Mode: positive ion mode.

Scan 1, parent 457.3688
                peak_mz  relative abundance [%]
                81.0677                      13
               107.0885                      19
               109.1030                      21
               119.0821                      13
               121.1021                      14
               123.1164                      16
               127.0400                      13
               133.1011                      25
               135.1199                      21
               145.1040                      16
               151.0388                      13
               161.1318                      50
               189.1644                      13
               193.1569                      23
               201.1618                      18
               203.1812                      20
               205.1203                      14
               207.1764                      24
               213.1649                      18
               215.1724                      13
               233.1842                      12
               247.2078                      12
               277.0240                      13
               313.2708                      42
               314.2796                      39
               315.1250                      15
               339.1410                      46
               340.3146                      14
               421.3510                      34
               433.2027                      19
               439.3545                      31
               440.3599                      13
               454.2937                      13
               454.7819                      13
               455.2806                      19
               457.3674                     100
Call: Tentative composition C30H49O3+. Eluted at 352 s.

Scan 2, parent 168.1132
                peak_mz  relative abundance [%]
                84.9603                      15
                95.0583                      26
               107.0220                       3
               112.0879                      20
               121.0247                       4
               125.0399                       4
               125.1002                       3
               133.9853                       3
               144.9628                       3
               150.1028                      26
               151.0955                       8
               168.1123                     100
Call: Tentative composition C8H14N3O+. May be an in-source fragment. Eluted at 31 s.

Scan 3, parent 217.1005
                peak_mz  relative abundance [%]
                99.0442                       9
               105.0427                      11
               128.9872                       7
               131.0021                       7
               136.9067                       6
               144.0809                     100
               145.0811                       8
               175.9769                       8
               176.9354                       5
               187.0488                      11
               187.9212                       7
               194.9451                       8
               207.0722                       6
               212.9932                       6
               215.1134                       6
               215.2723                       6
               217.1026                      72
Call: Fragments with one fitting formula: 99.0442 C5H7O2+. No formula scored well. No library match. Eluted at 142 s.

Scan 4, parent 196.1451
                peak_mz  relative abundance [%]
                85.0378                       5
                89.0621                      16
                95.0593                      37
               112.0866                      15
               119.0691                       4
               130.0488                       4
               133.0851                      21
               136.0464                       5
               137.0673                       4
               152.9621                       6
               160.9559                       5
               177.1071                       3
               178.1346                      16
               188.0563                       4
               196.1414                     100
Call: Mass differences fit H2O to 178.1346. Fragments with one fitting formula: 112.0866 C5H10N3+. No formula scored well. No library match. Eluted at 122 s.

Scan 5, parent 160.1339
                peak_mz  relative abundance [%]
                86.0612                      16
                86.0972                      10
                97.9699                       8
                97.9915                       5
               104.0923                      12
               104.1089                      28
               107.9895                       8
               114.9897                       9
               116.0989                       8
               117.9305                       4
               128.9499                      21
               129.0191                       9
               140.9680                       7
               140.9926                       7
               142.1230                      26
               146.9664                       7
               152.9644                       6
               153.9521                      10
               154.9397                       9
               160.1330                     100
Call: Tentative composition C8H18NO2+. This scan alone may not settle the call. Eluted at 129 s.

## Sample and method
Sample origin: Homo sapiens
Instrument: maXis
Study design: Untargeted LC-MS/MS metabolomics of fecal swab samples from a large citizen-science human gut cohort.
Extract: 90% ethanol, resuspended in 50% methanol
Material: feces
Clinical group: healthy
Data set: AmericanGut3K dataset
Accession: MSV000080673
